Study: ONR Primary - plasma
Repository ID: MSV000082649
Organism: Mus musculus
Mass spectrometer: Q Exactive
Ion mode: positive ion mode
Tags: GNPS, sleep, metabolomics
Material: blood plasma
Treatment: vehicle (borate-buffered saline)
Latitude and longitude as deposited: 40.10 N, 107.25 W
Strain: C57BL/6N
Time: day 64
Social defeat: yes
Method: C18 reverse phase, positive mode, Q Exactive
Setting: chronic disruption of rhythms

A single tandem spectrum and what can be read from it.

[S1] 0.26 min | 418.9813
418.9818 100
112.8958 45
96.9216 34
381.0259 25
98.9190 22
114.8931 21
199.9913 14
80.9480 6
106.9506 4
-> Likely inorganic or metal-containing ion.
